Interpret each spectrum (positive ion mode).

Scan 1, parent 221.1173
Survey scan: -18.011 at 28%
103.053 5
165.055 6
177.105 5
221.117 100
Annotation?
Precursor loses C4H8 to 165.055. Ion formula C13H17O3+; adduct and structure open. This scan alone may not settle the call. RT 3.0 min. Energy setting: 21.

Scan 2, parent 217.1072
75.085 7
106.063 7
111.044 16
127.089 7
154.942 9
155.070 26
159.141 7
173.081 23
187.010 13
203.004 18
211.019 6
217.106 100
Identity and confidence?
Ion formula probably C10H17O5+. The call may need more than this one scan. Estimated probability 0.80. The spectrum may be mixed. RT 3.0 min. Energy setting: 21.
Chance of each structure: bis(2-hydroxyethyl) hexanedioate, O=C(CCCCC(=O)OCCO)OCCO as [M+H-H2O]+ 10% | Lactone G (AA-DEG), O=C1CCCCC(=O)OCCOCCO1 as [M+H]+ 10% | 6-[2-(2-hydroxyethoxy)ethoxy]-6-oxohexanoic acid, O=C(O)CCCCC(=O)OCCOCCO as [M+H-H2O]+ 7% | other 73%

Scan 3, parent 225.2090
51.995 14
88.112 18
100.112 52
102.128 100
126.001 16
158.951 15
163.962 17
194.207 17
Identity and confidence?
Formula: undetermined. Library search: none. The spectrum may be mixed. RT 3.0 min. Energy setting: 21.

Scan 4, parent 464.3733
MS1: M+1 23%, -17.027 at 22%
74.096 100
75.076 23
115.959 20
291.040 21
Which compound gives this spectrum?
Ion formula probably C28H50NO4+. Estimated probability 0.56. RT 3.0 min. Energy setting: 21.

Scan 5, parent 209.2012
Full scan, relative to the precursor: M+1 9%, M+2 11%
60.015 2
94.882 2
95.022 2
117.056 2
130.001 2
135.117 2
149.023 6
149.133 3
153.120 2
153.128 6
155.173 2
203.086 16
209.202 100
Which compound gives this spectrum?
Formula: undetermined. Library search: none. RT 3.0 min. Energy setting: 21.

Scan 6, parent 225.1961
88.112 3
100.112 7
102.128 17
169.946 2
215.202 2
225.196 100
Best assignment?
Fragments: 102.128 C6H16N+, 100.112 C6H14N+. Ion C13H25N2O+, likely [M+H]+ of C13H24N2O; structure open. Estimated probability 0.78. The spectrum may be mixed. RT 3.0 min. Energy setting: 21.
Chance of each structure for C13H24N2O [M+H]+: Dicyclohexylurea, O=C(NC1CCCCC1)NC1CCCCC1 46% | other 54%

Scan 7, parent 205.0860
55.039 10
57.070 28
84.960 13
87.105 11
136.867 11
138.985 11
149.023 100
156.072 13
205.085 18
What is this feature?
Precursor loses C4H8 to 149.023. Main product ions: 149.023 C8H5O3+, 57.070 C4H9+. Ion formula C12H13O3+; adduct and structure open. Estimated probability 0.97. RT 3.0 min. Energy setting: 21.
Chance of each structure for C12H14O4 [M+H-H2O]+: Diethyl phthalate, CCOC(=O)c1ccccc1C(=O)OCC 30% | Monobutyl phthalate, CCCCOC(=O)c1ccccc1C(=O)O 6% | other 64%

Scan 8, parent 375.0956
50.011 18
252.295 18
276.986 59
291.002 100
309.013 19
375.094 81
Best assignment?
Tentative formulas, best first: C20H24BrO2+, score 0.35. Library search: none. RT 3.0 min. Energy setting: 21.

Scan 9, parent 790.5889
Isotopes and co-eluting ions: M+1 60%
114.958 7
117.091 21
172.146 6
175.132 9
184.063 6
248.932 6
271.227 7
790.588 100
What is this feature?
Likely CC(O)COC(C)COC(C)COC(C)COC(C)COC(C)COC(C)COC(C)COC(C)COC(C)COC(C)COC(C)COC(C)CO (C39H80O14, [M+NH4]+). Likely class: Organooxygen compounds. This scan alone may not settle the call. Estimated probability 0.71. RT 3.0 min. Energy setting: 21.
Chance of each structure for C39H80O14 [M+NH4]+: CC(O)COC(C)COC(C)COC(C)COC(C)COC(C)COC(C)COC(C)COC(C)COC(C)COC(C)COC(C)COC(C)CO 71% | other 29%

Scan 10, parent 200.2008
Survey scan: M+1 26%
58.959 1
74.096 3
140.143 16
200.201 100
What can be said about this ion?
Fragment formulas: 140.143 C9H18N+, 74.096 C4H12N+. Ion C12H26NO+, likely [M+H]+ of C12H25NO; structure open. Estimated probability 0.73. RT 3.0 min. Energy setting: 21.

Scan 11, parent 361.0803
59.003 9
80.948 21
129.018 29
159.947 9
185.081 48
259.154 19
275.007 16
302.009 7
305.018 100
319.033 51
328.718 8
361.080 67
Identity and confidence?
Precursor loses C3H6 to 319.033, C4H8 to 305.018. Formula: undetermined. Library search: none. RT 3.0 min. Energy setting: 21.

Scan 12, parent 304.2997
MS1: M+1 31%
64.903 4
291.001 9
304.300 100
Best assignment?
Ion formula probably C21H38N+. This scan alone may not settle the call. RT 3.0 min. Energy setting: 21.

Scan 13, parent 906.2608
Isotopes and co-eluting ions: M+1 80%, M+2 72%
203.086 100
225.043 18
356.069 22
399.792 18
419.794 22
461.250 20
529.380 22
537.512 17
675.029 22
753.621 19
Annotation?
Likely siloxane background ion. This scan alone may not settle the call. Estimated probability 0.93. RT 3.0 min. Energy setting: 21.

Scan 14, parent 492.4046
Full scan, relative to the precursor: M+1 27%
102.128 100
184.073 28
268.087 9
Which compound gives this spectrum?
Ion formula probably C30H54NO4+. This scan alone may not settle the call. Estimated probability 0.72. RT 3.1 min. Energy setting: 21.

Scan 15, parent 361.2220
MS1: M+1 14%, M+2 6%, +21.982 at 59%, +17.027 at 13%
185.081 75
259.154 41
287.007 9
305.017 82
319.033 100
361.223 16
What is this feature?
Ion formula probably C18H33O7+. RT 3.1 min. Energy setting: 21.

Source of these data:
Species: Homo sapiens; human cytomegalovirus
Instrument: Thermo Orbitrap Exploris 240
Preparation in this study: Cells scraped in cold 50% methanol, two chloroform extractions, dried under nitrogen, resuspended in chloroform:methanol:isopropanol 1:1:1. Reversed-phase Kinetex C18 LC, Orbitrap Exploris 240, positive mode.
Study design: Human foreskin fibroblasts infected with HCMV were treated with the viral DNA synthesis inhibitor phosphonoacetic acid or water vehicle. The study tests whether late viral gene expression is required for the increase in phosphatidylcholine lipids seen in infection.
Dose: 100 ug/mL
Treatment: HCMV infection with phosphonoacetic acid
Time: 72 hours post infection
Strain: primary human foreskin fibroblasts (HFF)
Material: cultured primary fibroblast cells
Method: positive mode, reversed phase C18
Data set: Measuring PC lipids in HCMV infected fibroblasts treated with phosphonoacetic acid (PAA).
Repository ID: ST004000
